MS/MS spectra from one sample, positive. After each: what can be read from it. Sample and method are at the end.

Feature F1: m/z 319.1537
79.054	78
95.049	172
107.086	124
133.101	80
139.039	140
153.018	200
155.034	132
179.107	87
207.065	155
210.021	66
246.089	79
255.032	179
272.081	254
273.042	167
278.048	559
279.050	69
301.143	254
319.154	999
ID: Ion C18H23O5+, likely [M+H]+ of C18H22O5; structure open. Observed at 292 s.
Assigned peaks: 79.054 C6H7+; 95.049 C6H7O+; 107.086 C8H11+; 133.101 C10H13+; 139.039 C7H7O3+; 153.018 C7H5O4+; 155.034 C7H7O4+; 179.107 C11H15O2+; 207.065 C11H11O4+; 246.089 C14H14O4+•; 301.143 C18H21O4+; 319.154 C18H23O5+ (precursor)

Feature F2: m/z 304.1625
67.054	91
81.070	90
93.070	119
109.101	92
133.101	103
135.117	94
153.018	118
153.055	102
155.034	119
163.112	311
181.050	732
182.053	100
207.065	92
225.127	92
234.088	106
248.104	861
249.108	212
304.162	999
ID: Ion C18H23O4+, likely [M+H]+ of C18H22O4; structure open. The selected precursor is its M+1 isotope peak. Observed at 333 s.

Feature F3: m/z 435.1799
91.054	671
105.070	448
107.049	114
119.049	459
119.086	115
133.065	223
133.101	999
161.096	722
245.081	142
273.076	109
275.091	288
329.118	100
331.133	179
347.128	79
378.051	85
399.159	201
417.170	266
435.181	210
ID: Ion formula probably C26H27O6+. Observed at 318 s.
Assigned peaks: 91.054 C7H7+; 105.070 C8H9+; 107.049 C7H7O+; 119.049 C8H7O+; 119.086 C9H11+; 133.065 C9H9O+; 133.101 C10H13+; 161.096 C11H13O+; 245.081 C14H13O4+; 273.076 C15H13O5+; 275.091 C15H15O5+; 329.118 C22H17O3+; 331.133 C22H19O3+; 347.128 C22H19O4+; 399.159 C26H23O4+; 417.170 C26H25O5+; 435.181 C26H27O6+ (precursor)

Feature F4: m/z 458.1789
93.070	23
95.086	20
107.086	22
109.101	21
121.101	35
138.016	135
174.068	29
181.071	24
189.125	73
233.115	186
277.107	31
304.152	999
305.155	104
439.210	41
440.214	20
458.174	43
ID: Ion formula probably C22H29NNaO8+. Another ion of the same compound would help confirm this. Observed at 310 s.
Assigned peaks: 138.016 C4H5NNaO3+; 189.125 C11H18NaO+; 233.115 C12H18NaO3+; 304.152 C15H23NNaO4+; 458.174 C22H29NNaO8+ (precursor)

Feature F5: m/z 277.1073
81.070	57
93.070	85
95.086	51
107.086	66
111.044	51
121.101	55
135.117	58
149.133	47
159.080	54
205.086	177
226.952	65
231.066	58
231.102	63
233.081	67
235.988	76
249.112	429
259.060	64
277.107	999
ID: Composition C15H17O5+; not identified further. This scan alone may not settle the call. Observed at 357 s.
Assigned peaks: 81.070 C6H9+; 93.070 C7H9+; 95.086 C7H11+; 107.086 C8H11+; 111.044 C6H7O2+; 159.080 C11H11O+; 205.086 C12H13O3+; 231.066 C13H11O4+; 231.102 C14H15O3+; 233.081 C13H13O4+; 249.112 C14H17O4+; 277.107 C15H17O5+ (precursor)

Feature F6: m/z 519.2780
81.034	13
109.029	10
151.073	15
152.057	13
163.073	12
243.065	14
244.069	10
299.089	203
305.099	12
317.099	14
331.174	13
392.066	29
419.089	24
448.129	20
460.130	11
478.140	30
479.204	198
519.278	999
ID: Ion formula probably C24H40N4NaO7+. This scan alone may not settle the call. Observed at 254 s.

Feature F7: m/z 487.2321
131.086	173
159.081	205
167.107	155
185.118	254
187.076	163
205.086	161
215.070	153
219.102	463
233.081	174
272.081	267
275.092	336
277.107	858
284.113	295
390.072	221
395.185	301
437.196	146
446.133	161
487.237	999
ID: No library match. Formula candidates: C27H35O8+, score 0.24. Small ions: 167.107 C10H15O2+, 131.086 C10H11+. Observed at 245 s.

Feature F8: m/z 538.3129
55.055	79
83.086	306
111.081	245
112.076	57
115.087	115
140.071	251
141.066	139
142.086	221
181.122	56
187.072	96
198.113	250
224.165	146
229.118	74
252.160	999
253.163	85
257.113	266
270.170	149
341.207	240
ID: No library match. Formula candidates: C27H44N3O8+, score 0.59. Assuming C27H44N3O8+: assigned ions: 341.207 C17H29N2O5+, 270.170 C14H24NO4+, 257.113 C11H17N2O5+, 252.160 C14H22NO3+, 229.118 C10H17N2O4+, 224.165 C13H22NO2+, 198.113 C10H16NO3+, 187.072 C7H11N2O4+, 181.122 C11H17O2+, 142.086 C7H12NO2+, 141.066 C6H9N2O2+, 140.071 C7H10NO2+, 115.087 C5H11N2O+, 112.076 C6H10NO+, 111.081 C7H11O+, 83.086 C6H11+, 55.055 C4H7+. Observed at 257 s.

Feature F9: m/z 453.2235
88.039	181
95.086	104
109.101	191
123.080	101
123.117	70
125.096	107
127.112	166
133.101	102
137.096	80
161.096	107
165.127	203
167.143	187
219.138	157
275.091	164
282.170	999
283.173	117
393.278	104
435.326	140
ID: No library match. Formula candidates: C22H33N2O8+, score 0.59. Assuming C22H33N2O8+: assigned ions: 282.170 C15H24NO4+, 275.091 C15H15O5+, 219.138 C14H19O2+, 167.143 C11H19O+, 165.127 C11H17O+, 161.096 C11H13O+, 137.096 C9H13O+, 133.101 C10H13+, 127.112 C8H15O+, 125.096 C8H13O+, 123.117 C9H15+, 123.080 C8H11O+, 109.101 C8H13+, 95.086 C7H11+, 88.039 C3H6NO2+. Observed at 310 s.

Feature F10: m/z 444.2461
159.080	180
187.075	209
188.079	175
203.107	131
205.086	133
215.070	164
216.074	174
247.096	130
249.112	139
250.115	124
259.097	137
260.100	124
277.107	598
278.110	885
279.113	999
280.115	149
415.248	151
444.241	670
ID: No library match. No confident formula. Observed at 336 s.

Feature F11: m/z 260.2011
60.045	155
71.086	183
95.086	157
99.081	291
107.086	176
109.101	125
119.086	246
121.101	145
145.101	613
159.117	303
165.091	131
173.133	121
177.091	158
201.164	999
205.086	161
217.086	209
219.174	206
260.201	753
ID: Ion formula probably C17H26NO+. Observed at 320 s.
Assigned peaks: 60.045 C2H6NO+; 71.086 C5H11+; 95.086 C7H11+; 99.081 C6H11O+; 107.086 C8H11+; 109.101 C8H13+; 119.086 C9H11+; 145.101 C11H13+; 159.117 C12H15+; 173.133 C13H17+; 201.164 C15H21+; 219.174 C15H23O+; 260.201 C17H26NO+ (precursor)

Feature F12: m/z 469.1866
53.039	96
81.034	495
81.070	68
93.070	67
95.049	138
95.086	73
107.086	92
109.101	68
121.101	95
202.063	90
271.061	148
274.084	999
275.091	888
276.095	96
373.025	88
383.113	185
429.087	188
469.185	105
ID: Ion formula probably C26H29O8+. Another ion of the same compound would help confirm this. Observed at 270 s.
Assigned peaks: 53.039 C4H5+; 81.034 C5H5O+; 81.070 C6H9+; 93.070 C7H9+; 95.049 C6H7O+; 95.086 C7H11+; 107.086 C8H11+; 109.101 C8H13+; 271.061 C15H11O5+; 274.084 C15H14O5+•; 275.091 C15H15O5+; 383.113 C21H19O7+; 469.185 C26H29O8+ (precursor)

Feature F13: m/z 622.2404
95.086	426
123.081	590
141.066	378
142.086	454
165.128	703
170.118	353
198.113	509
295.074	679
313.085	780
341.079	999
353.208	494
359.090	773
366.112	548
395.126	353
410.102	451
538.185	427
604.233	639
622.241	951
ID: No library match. Formula candidates: C30H33FN7O7+, score 0.70; C32H36N3O10+, score 0.15; C35H37NNaO8+, score 0.15. Top candidate: [M+H]+ of C30H32FN7O7. Assuming C30H33FN7O7+: fragment formulas: 604.233 C30H31FN7O6+, 359.090 C15H12FN6O4+, 313.085 C14H10FN6O2+, 198.113 C10H16NO3+, 170.118 C9H16NO2+, 165.128 C11H17O+, 142.086 C7H12NO2+, 141.066 C6H9N2O2+, 123.081 C8H11O+, 95.086 C7H11+. Observed at 244 s.

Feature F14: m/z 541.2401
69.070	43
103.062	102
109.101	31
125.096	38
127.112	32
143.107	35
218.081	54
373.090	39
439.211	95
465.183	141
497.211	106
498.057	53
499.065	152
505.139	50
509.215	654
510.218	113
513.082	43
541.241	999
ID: Ion C28H38NaO9+, likely [M+Na]+ of C28H38O9; structure open. Observed at 357 s.
Assigned peaks: 69.070 C5H9+; 109.101 C8H13+; 125.096 C8H13O+; 127.112 C8H15O+; 143.107 C8H15O2+; 373.090 C17H18NaO8+; 439.211 C26H31O6+; 509.215 C27H34NaO8+; 541.241 C28H38NaO9+ (precursor)
Candidates for C28H38O9 [M+Na]+, with the chance of each: COC(=O)CC1=C(C)C2CC3(C)C(=O)OC4OC(C)C(=O)C(C(=O)OC)(C43)C2(C)CC=C1C(C)(C)OC 0.18; not listed 0.82

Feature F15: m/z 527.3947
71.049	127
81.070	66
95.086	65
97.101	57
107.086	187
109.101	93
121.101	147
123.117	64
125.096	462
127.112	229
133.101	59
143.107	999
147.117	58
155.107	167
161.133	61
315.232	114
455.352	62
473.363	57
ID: Ion C30H55O7+, likely [M+H]+ of C30H54O7; structure open. Observed at 311 s.
Assigned peaks: 71.049 C4H7O+; 81.070 C6H9+; 95.086 C7H11+; 97.101 C7H13+; 107.086 C8H11+; 109.101 C8H13+; 123.117 C9H15+; 125.096 C8H13O+; 127.112 C8H15O+; 133.101 C10H13+; 143.107 C8H15O2+; 147.117 C11H15+; 155.107 C9H15O2+; 161.133 C12H17+; 455.352 C30H47O3+; 473.363 C30H49O4+

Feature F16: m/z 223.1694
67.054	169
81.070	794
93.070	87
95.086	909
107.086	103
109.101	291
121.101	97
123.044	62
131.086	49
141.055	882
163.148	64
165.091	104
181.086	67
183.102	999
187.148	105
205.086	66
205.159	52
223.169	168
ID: Composition C14H23O2+; not identified further. Observed at 303 s.
Assigned peaks: 67.054 C5H7+; 81.070 C6H9+; 93.070 C7H9+; 95.086 C7H11+; 107.086 C8H11+; 109.101 C8H13+; 123.044 C7H7O2+; 163.148 C12H19+; 165.091 C10H13O2+; 187.148 C14H19+; 205.159 C14H21O+; 223.169 C14H23O2+ (precursor)

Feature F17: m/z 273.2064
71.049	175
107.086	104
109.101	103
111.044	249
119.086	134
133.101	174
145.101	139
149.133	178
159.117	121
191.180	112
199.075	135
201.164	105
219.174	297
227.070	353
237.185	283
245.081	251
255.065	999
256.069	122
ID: Composition C15H29O4+; not identified further. Another ion of the same compound would help confirm this. Observed at 255 s.
Assigned peaks: 71.049 C4H7O+; 107.086 C8H11+; 109.101 C8H13+; 111.044 C6H7O2+; 119.086 C9H11+; 133.101 C10H13+; 145.101 C11H13+; 149.133 C11H17+; 159.117 C12H15+; 191.180 C14H23+; 201.164 C15H21+; 219.174 C15H23O+; 237.185 C15H25O2+

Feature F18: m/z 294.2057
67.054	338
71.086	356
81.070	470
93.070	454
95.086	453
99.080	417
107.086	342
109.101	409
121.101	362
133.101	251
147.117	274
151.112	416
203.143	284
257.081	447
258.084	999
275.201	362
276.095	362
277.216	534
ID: Ion formula probably C17H28NO3+. This scan alone may not settle the call. Observed at 301 s.
Assigned peaks: 67.054 C5H7+; 71.086 C5H11+; 81.070 C6H9+; 93.070 C7H9+; 95.086 C7H11+; 99.080 C6H11O+; 107.086 C8H11+; 109.101 C8H13+; 133.101 C10H13+; 147.117 C11H15+; 151.112 C10H15O+; 203.143 C14H19O+

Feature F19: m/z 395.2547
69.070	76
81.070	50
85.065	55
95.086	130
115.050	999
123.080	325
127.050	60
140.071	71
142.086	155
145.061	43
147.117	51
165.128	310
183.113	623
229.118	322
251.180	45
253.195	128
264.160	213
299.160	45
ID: Ion formula probably C24H36NaO3+. Another ion of the same compound would help confirm this. Observed at 320 s.

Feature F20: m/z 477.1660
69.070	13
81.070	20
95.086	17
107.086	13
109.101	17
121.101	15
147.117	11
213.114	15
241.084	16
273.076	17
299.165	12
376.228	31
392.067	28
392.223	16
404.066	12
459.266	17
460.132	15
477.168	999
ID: Ion formula probably C24H31KNaO6+. Another ion of the same compound would help confirm this. Observed at 324 s.
Assigned peaks: 69.070 C5H9+; 81.070 C6H9+; 95.086 C7H11+; 107.086 C8H11+; 109.101 C8H13+; 147.117 C11H15+; 477.168 C24H31KNaO6+ (precursor)

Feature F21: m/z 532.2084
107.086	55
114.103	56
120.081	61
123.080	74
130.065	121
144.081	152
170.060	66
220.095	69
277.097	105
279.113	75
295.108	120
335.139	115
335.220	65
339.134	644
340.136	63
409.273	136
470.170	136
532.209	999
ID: Ion formula probably C29H30N3O7+. Observed at 300 s.
Assigned peaks: 107.086 C8H11+; 114.103 C5H12N3+; 120.081 C8H10N+; 123.080 C8H11O+; 130.065 C9H8N+; 144.081 C10H10N+; 170.060 C11H8NO+; 277.097 C17H13N2O2+; 279.113 C17H15N2O2+; 295.108 C17H15N2O3+; 335.139 C20H19N2O3+; 339.134 C19H19N2O4+; 470.170 C27H24N3O5+; 532.209 C29H30N3O7+ (precursor)
Candidates for C29H29N3O7 [M+H]+, with the chance of each: CCOC(=O)c1ccc(NC(=O)Cn2c(=O)n(CCc3ccccc3)c(=O)c3cc(OC)c(OC)cc32)cc1 0.12; not listed 0.88

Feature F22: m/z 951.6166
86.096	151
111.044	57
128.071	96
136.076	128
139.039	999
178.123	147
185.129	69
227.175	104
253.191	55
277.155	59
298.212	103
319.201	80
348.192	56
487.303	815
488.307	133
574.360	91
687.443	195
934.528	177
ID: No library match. No confident formula. Small ions: 139.039 C7H7O3+, 136.076 C8H10NO+, 128.071 C6H10NO2+, 111.044 C6H7O2+, 86.096 C5H12N+. Often a marker: 86.096 (leucine or isoleucine immonium); isomers are possible. Observed at 330 s.

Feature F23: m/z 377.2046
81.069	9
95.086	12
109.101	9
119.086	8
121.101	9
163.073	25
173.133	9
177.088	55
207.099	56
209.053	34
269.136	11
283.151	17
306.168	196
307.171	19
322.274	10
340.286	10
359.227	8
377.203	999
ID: Ion formula probably C18H30N2NaO5+. Another ion of the same compound would help confirm this. Observed at 266 s.
Assigned peaks: 81.069 C6H9+; 95.086 C7H11+; 109.101 C8H13+; 119.086 C9H11+; 163.073 C8H12NaO2+; 173.133 C13H17+; 177.088 C9H14NaO2+; 207.099 C10H16NaO3+; 209.053 C7H10N2NaO4+; 269.136 C12H22NaO5+; 283.151 C13H24NaO5+; 306.168 C15H25NNaO4+; 377.203 C18H30N2NaO5+ (precursor)

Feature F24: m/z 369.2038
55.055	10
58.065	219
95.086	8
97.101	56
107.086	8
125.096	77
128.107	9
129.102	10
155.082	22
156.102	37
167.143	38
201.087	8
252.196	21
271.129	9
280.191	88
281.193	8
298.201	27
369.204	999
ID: Ion formula probably C21H30NaO4+. This scan alone may not settle the call. Observed at 287 s.

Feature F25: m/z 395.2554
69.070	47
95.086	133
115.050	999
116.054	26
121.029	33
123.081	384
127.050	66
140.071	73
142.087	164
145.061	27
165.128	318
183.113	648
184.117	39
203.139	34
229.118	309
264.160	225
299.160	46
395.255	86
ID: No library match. Formula candidates: C21H35N2O5+, score 0.12. Small ions: 165.128 C11H17O+, 142.087 C7H12NO2+, 140.071 C7H10NO2+, 127.050 C5H7N2O2+, 123.081 C8H11O+, 115.050 C4H7N2O2+, 95.086 C7H11+. Observed at 283 s.

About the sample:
Species: Alternaria
Mass spectrometer: Q Exactive
Time: 3 weeks
Material: fungal culture extract
Method: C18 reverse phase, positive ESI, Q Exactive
Extract: ethyl acetate
Project: Chemical and Genetic Fungal Diversity
Keywords: LCMS, ALTERNARIA
MassIVE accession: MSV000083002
